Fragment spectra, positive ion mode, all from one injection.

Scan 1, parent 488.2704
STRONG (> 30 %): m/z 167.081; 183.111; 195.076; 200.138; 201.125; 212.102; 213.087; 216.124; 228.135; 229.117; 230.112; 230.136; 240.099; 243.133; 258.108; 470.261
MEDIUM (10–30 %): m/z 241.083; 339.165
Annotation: Ion C21H38N5O8+, likely [M+H]+ of C21H37N5O8; structure open. This scan alone may not settle the call. Confidence 0.82. It comes off at 2.8 min.
Fragment ions: 470.261 C21H36N5O7+ (H2O lost) | 339.165 C15H23N4O5+ | 241.083 C10H13N2O5+ | 240.099 C10H14N3O4+ | 228.135 C10H18N3O3+ | 213.087 C9H13N2O4+ | 212.102 C9H14N3O3+ | 201.125 C9H17N2O3+ | 200.138 C9H18N3O2+ | 195.076 C9H11N2O3+ | 167.081 C8H11N2O2+

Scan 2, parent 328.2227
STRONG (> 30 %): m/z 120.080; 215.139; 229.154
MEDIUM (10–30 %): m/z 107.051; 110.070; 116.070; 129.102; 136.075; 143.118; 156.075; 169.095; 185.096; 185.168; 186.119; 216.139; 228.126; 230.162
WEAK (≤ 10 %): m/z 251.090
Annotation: Tentative composition C16H30N3O4+. This scan alone may not settle the call. Confidence 0.65. It comes off at 2.7 min.
Fragment ions: 229.154 C11H21N2O3+ (C5H9NO lost) | 215.139 C10H19N2O3+ | 185.096 C13H13O+ | 143.118 C7H15N2O+ | 136.075 C8H10NO+ | 129.102 C6H13N2O+ | 120.080 C8H10N+ | 116.070 C5H10NO2+ | 110.070 C5H8N3+ | 107.051 C7H7O+

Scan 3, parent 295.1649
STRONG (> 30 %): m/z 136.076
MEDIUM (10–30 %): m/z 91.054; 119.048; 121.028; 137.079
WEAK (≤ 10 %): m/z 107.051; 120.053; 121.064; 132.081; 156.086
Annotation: [M+H]+ of C15H22N2O4; probably H-Tyr-Leu-OH, CC(C)CC(NC(=O)C(N)Cc1ccc(O)cc1)C(=O)O or a near isomer. Likely class: Carboxylic acids and derivatives. Confidence 0.89. It comes off at 2.2 min.
Structure candidates for C15H22N2O4 [M+H]+, most likely first: H-Tyr-Leu-OH, CC(C)CC(NC(=O)C(N)Cc1ccc(O)cc1)C(=O)O (38%) | H-Tyr-Ile-OH, CCC(C)C(NC(=O)C(N)Cc1ccc(O)cc1)C(=O)O (9%) | not listed (53%)
Fragment ions: 136.076 C8H10NO+ | 132.081 C9H10N+ | 121.064 C8H9O+ | 121.028 C7H5O2+ | 119.048 C8H7O+ | 107.051 C7H7O+ | 91.054 C7H7+

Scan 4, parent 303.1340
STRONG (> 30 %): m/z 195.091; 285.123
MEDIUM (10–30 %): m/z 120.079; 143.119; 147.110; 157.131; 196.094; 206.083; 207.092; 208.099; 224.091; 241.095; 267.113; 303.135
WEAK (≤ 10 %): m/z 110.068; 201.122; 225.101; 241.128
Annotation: Tentatively Aspergillspin B, OCC(O)C(O)CC(O)c1nccc2c1[nH]c1ccccc12 (C16H18N2O4, [M+H]+). This scan alone may not settle the call. Confidence 0.57. It comes off at 2.7 min.
Structure candidates for C16H18N2O4 [M+H]+, most likely first: Aspergillspin B, OCC(O)C(O)CC(O)c1nccc2c1[nH]c1ccccc12 (57%) | not listed (43%)
Fragment ions: 303.135 C16H19N2O4+ precursor | 285.123 C16H17N2O3+ (H2O lost) | 267.113 C16H15N2O2+ (2 H2O lost) | 241.095 C14H13N2O2+ (C2H6O2 lost) | 225.101 C14H13N2O+ (C2H6O3 lost) | 224.091 C11H14NO4+ (C5H5N lost) | 207.092 C14H11N2+ (C2H8O4 lost) | 206.083 C11H12NO3+ (C5H7NO lost) | 195.091 C13H11N2+ | 120.079 C8H10N+

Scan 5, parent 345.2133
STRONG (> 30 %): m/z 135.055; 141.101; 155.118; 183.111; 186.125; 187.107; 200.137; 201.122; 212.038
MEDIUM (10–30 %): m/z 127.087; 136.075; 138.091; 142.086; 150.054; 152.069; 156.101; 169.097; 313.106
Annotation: Ion C15H29N4O5+, likely [M+H]+ of C15H28N4O5; structure open. This scan alone may not settle the call. Confidence 0.93. It comes off at 2.5 min.
Structure candidates for C15H28N4O5 [M+H]+, most likely first: Asn-Val-Leu, CC(C)CC(NC(=O)C(NC(=O)C(N)CC(N)=O)C(C)C)C(=O)O (17%) | Asn-Val-Ile, CCC(C)C(NC(=O)C(NC(=O)C(N)CC(N)=O)C(C)C)C(=O)O (5%) | not listed (78%)
Fragment ions: 201.122 C9H17N2O3+ | 187.107 C8H15N2O3+ | 186.125 C8H16N3O2+ | 183.111 C4H15N4O4+ | 169.097 C8H13N2O2+ | 155.118 C8H15N2O+ | 150.054 C8H8NO2+ | 142.086 C7H12NO2+ | 141.101 C7H13N2O+ | 138.091 C8H12NO+ | 136.075 C8H10NO+ | 135.055 C7H7N2O+ | 127.087 C6H11N2O+

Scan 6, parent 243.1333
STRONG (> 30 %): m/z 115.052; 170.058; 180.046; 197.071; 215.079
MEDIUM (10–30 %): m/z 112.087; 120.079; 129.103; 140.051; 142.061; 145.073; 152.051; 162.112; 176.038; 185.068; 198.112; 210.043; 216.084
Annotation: Neutral losses: CH3NO to 198.112. It comes off at 2.6 min.

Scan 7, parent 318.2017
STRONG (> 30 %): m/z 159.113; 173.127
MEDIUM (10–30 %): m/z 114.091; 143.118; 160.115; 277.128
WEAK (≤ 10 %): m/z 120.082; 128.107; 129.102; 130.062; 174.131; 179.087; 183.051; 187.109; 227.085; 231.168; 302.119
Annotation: Tentative composition C14H28N3O5+. Confidence 0.56. It comes off at 2.4 min.
Structure candidates for C14H27N3O5 [M+H]+, most likely first: Ser-Val-Ile, CCC(C)C(NC(=O)C(NC(=O)C(N)CO)C(C)C)C(=O)O (5%) | Leu-Ser-Val, CC(C)CC(N)C(=O)NC(CO)C(=O)NC(C(=O)O)C(C)C (4%) | Ser-Val-Leu, CC(C)CC(NC(=O)C(NC(=O)C(N)CO)C(C)C)C(=O)O (3%) | not listed (88%)
Fragment ions: 187.109 C8H15N2O3+ | 173.127 C8H17N2O2+ | 159.113 C7H15N2O2+ | 143.118 C7H15N2O+ | 130.062 C4H8N3O2+ | 129.102 C6H13N2O+ | 128.107 C7H14NO+ | 120.082 C8H10N+ | 114.091 C6H12NO+

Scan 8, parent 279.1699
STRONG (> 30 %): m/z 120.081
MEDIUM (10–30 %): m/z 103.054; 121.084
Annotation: Tentatively 2-[[(2S)-2-amino-3-phenylpropanoyl]amino]hexanoic acid, CCCCC(NC(=O)C(N)Cc1ccccc1)C(=O)O or a related isomer (C15H22N2O3, [M+H]+). Confidence 0.52. It comes off at 3.0 min.
Fragment ions: 120.081 C8H10N+ | 103.054 C8H7+

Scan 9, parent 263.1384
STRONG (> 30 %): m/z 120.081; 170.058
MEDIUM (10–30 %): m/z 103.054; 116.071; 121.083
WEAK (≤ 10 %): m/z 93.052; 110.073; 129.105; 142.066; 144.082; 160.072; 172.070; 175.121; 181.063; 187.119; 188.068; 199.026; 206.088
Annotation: Ion C14H19N2O3+, likely [M+H]+ of C14H18N2O3; structure open. Likely class: Carboxylic acids and derivatives. Confidence 0.79. It comes off at 2.4 min.
Fragment ions: 144.082 C10H10N+ | 142.066 C10H8N+ | 120.081 C8H10N+ | 116.071 C5H10NO2+ | 103.054 C8H7+

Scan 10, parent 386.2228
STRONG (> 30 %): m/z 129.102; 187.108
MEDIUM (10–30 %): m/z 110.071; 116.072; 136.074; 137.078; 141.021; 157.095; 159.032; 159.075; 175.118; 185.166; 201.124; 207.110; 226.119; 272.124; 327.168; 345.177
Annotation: Fragments with one fitting formula: 116.072 C5H10NO2+. It comes off at 2.8 min.

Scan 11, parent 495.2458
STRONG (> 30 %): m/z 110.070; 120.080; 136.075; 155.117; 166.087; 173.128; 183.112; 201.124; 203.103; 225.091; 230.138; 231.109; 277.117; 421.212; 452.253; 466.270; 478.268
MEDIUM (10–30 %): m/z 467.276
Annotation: Ion C23H35N4O8+, likely [M+H]+ of C23H34N4O8; structure open. This scan alone may not settle the call. Confidence 0.90. It comes off at 3.1 min.
Structure candidates for C23H34N4O8 [M+H]+, most likely first: CC(C)C(N)C(=O)NC(C(=O)NC(CCC(=O)O)C(=O)NC(Cc1ccccc1)C(=O)O)C(C)O (in silico) (14%) | not listed (86%)
Fragment ions: 421.212 C20H29N4O6+ (C3H6O2 lost) | 231.109 C8H15N4O4+ | 225.091 C15H13O2+ | 203.103 C8H15N2O4+ | 201.124 C9H17N2O3+ | 183.112 C9H15N2O2+ | 173.128 C8H17N2O2+ | 166.087 C9H12NO2+ | 155.117 C8H15N2O+ | 136.075 C8H10NO+ | 120.080 C8H10N+ | 110.070 C5H8N3+

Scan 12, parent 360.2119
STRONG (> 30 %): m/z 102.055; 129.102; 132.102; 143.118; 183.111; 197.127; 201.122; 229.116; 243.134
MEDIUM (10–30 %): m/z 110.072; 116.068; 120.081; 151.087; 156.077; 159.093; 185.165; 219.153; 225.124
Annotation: Tentative composition C16H30N3O6+. This scan alone may not settle the call. Confidence 0.84. It comes off at 3.0 min.
Fragment ions: 243.134 C11H19N2O4+ | 229.116 C10H17N2O4+ | 225.124 C11H17N2O3+ | 201.122 C9H17N2O3+ | 197.127 C10H17N2O2+ | 185.165 C10H21N2O+ | 159.093 C10H11N2+ | 156.077 C6H10N3O2+ | 151.087 C8H11N2O+ | 143.118 C7H15N2O+ | 132.102 C6H14NO2+ | 129.102 C6H13N2O+ | 120.081 C8H10N+ | 110.072 C5H8N3+ | 102.055 C4H8NO2+

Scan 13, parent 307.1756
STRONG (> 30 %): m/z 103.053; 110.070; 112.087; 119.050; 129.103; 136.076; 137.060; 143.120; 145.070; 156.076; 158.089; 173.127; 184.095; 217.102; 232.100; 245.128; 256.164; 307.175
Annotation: No annotation. It comes off at 2.5 min.

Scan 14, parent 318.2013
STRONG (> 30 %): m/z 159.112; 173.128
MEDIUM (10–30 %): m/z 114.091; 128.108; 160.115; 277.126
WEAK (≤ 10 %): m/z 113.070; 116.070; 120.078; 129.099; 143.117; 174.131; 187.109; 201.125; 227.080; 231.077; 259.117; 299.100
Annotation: Tentative composition C14H28N3O5+. This scan alone may not settle the call. Confidence 0.77. It comes off at 2.4 min.
Structure candidates for C14H27N3O5 [M+H]+, most likely first: Ser-Leu-Val, CC(C)CC(NC(=O)C(N)CO)C(=O)NC(C(=O)O)C(C)C (14%) | Leu-Ser-Val, CC(C)CC(N)C(=O)NC(CO)C(=O)NC(C(=O)O)C(C)C (7%) | Ser-Ile-Val, CCC(C)C(NC(=O)C(N)CO)C(=O)NC(C(=O)O)C(C)C (5%) | not listed (74%)
Fragment ions: 201.125 C9H17N2O3+ | 187.109 C8H15N2O3+ | 173.128 C8H17N2O2+ | 159.112 C7H15N2O2+ | 143.117 C7H15N2O+ | 128.108 C7H14NO+ | 120.078 C3H10N3O2+ | 116.070 C5H10NO2+ | 114.091 C6H12NO+ | 113.070 C5H9N2O+

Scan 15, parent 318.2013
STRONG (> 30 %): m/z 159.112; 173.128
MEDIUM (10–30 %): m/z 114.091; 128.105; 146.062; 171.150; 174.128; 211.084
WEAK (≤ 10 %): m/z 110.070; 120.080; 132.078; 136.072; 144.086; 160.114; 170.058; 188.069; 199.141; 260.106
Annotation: Tentative composition C14H28N3O5+. This scan alone may not settle the call. Confidence 0.56. It comes off at 2.1 min.
Fragment ions: 174.128 C12H16N+ | 173.128 C8H17N2O2+ | 171.150 C9H19N2O+ | 159.112 C7H15N2O2+ | 146.062 C9H8NO+ | 136.072 C3H10N3O3+ | 132.078 C4H10N3O2+ | 128.105 C7H14NO+ | 120.080 C8H10N+ | 114.091 C6H12NO+ | 110.070 C5H8N3+

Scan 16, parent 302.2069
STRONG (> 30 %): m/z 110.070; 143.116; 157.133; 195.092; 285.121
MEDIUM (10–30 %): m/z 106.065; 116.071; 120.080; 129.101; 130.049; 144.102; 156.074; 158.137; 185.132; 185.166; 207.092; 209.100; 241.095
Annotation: Tentative composition C14H28N3O4+. This scan alone may not settle the call. Much of the strong signal is not assigned to this ion. It comes off at 2.5 min.

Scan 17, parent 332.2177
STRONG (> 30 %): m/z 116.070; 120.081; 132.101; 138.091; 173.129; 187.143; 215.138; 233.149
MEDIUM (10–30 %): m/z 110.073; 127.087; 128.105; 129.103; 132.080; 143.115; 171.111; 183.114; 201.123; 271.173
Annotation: Tentative composition C15H30N3O5+. The call may need more than this one scan. Confidence 0.57. It comes off at 2.9 min.
Fragment ions: 233.149 C10H21N2O4+ (C5H9NO lost) | 215.138 C10H19N2O3+ | 201.123 C9H17N2O3+ | 187.143 C9H19N2O2+ | 183.114 C9H15N2O2+ | 173.129 C8H17N2O2+ | 138.091 C8H12NO+ | 132.101 C6H14NO2+ | 132.080 C9H10N+ | 129.103 C6H13N2O+ | 127.087 C6H11N2O+ | 120.081 C8H10N+ | 116.070 C5H10NO2+

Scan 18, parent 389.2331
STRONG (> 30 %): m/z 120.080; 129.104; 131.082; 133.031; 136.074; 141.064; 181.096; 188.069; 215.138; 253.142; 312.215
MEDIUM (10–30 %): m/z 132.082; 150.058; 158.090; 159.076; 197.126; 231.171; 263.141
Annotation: Fragments with one fitting formula: 132.082 C9H10N+. It comes off at 2.6 min.

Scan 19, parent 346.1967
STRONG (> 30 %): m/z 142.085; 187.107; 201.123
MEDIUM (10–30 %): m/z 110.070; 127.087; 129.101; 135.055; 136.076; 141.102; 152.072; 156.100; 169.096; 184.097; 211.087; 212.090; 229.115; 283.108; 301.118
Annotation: Tentative composition C15H28N3O6+. This scan alone may not settle the call. Confidence 0.73. It comes off at 2.7 min.
Structure candidates for C15H27N3O6 [M+H]+, most likely first: Val-Asp-Ile, CCC(C)C(NC(=O)C(CC(=O)O)NC(=O)C(N)C(C)C)C(=O)O (10%) | Asp-Val-Leu, CC(C)CC(NC(=O)C(NC(=O)C(N)CC(=O)O)C(C)C)C(=O)O (4%) | Leu-Asp-Val, CC(C)CC(N)C(=O)NC(CC(=O)O)C(=O)NC(C(=O)O)C(C)C (3%) | not listed (83%)
Fragment ions: 201.123 C9H17N2O3+ | 187.107 C8H15N2O3+ | 184.097 C9H14NO3+ | 169.096 C8H13N2O2+ | 152.072 C8H10NO2+ | 142.085 C7H12NO2+ | 141.102 C7H13N2O+ | 136.076 C8H10NO+ | 135.055 C7H7N2O+ | 127.087 C6H11N2O+ | 110.070 C5H8N3+

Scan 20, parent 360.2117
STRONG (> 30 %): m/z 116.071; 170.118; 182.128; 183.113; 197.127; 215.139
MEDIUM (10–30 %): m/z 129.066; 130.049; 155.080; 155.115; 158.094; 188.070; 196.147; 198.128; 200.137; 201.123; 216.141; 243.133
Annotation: Ion C16H30N3O6+, likely [M+H]+ of C16H29N3O6; structure open. Confidence 0.89. It comes off at 2.2 min.
Fragment ions: 243.133 C11H19N2O4+ | 215.139 C10H19N2O3+ | 201.123 C9H17N2O3+ | 197.127 C10H17N2O2+ | 188.070 C11H10NO2+ | 183.113 C9H15N2O2+ | 182.128 C9H16N3O+ | 170.118 C9H16NO2+ | 130.049 C5H8NO3+ | 129.066 C5H9N2O2+ | 116.071 C5H10NO2+

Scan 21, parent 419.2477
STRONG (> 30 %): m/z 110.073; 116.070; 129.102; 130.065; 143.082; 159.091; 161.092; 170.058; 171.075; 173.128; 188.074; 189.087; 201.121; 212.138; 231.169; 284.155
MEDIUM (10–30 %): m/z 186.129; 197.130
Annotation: Ion C18H35N4O7+, likely [M+H]+ of C18H34N4O7; structure open. This scan alone may not settle the call. Confidence 0.76. It comes off at 2.7 min.
Structure candidates for C18H34N4O7 [M+H]+, most likely first: CC(C)CC(NC(=O)C(NC(=O)C(NC(=O)C(N)CO)C(C)O)C(C)C)C(=O)O (16%) | CCC(C)C(NC(=O)C(NC(=O)C(NC(=O)C(N)CO)C(C)O)C(C)C)C(=O)O (in silico) (3%) | not listed (81%)
Fragment ions: 231.169 C11H23N2O3+ | 212.138 C10H18N3O2+ | 197.130 C10H17N2O2+ | 189.087 C7H13N2O4+ | 186.129 C13H16N+ | 173.128 C8H17N2O2+ | 171.075 C7H11N2O3+ | 161.092 C6H13N2O3+ | 159.091 C10H11N2+ | 143.082 C6H11N2O2+ | 130.065 C9H8N+ | 129.102 C6H13N2O+ | 116.070 C5H10NO2+ | 110.073 C5H8N3+

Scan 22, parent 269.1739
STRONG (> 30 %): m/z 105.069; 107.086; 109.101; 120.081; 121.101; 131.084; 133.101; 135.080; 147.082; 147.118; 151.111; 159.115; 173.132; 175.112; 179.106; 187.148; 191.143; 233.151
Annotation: Neutral losses: 2 H2O to 233.151. Fragments with one fitting formula: 107.086 C8H11+. It comes off at 2.9 min.

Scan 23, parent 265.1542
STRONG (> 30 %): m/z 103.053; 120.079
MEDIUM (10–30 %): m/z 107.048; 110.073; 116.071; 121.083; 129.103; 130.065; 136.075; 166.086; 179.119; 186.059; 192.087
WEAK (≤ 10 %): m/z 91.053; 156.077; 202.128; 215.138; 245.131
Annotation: Tentative composition C14H21N2O3+. Confidence 0.55. It comes off at 2.2 min.
Fragment ions: 215.138 C10H19N2O3+ (C4H2 lost) | 179.119 C10H15N2O+ (C4H6O2 lost) | 166.086 C9H12NO2+ (C5H9NO lost) | 136.075 C8H10NO+ | 130.065 C9H8N+ | 129.103 C6H13N2O+ | 120.079 C8H10N+ | 116.071 C5H10NO2+ | 107.048 C7H7O+ | 103.053 C8H7+ | 91.053 C7H7+

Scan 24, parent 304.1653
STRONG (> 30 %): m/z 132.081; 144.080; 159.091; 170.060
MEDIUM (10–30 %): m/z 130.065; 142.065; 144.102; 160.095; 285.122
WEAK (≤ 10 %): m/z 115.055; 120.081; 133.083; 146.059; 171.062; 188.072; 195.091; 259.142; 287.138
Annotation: Tentatively tryptophylvaline, CC(C)C(NC(=O)C(N)Cc1c[nH]c2ccccc12)C(=O)O or a related isomer (C16H21N3O3, [M+H]+). Confidence 0.70. It comes off at 2.8 min.
Structure candidates for C16H21N3O3 [M+H]+, most likely first: tryptophylvaline, CC(C)C(NC(=O)C(N)Cc1c[nH]c2ccccc12)C(=O)O (70%) | not listed (30%)
Fragment ions: 287.138 C16H19N2O3+ (NH3 lost) | 259.142 C15H19N2O2+ (CH3NO lost) | 195.091 C13H11N2+ | 188.072 C11H10NO2+ | 170.060 C11H8NO+ | 159.091 C10H11N2+ | 146.059 C9H8NO+ | 144.102 C7H14NO2+ | 144.080 C10H10N+ | 142.065 C10H8N+ | 132.081 C9H10N+ | 130.065 C9H8N+ | 120.081 C8H10N+ | 115.055 C9H7+

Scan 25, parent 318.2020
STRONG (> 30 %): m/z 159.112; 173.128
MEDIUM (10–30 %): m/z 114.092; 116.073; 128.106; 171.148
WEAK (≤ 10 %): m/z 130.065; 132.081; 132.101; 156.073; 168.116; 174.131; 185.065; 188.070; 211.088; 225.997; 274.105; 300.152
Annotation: Tentative composition C14H28N3O5+. This scan alone may not settle the call. Confidence 0.70. It comes off at 2.1 min.
Fragment ions: 173.128 C8H17N2O2+ | 171.148 C9H19N2O+ | 159.112 C7H15N2O2+ | 132.101 C6H14NO2+ | 132.081 C9H10N+ | 130.065 C9H8N+ | 128.106 C7H14NO+ | 114.092 C6H12NO+

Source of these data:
Listed for the study as a whole: Homo sapiens, Rattus norvegicus
MS platform: maXis
Preparation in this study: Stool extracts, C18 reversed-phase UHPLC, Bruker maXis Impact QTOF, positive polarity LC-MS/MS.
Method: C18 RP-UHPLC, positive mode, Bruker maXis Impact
Material: stool
Study: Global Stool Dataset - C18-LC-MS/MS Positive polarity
Keywords: Stool
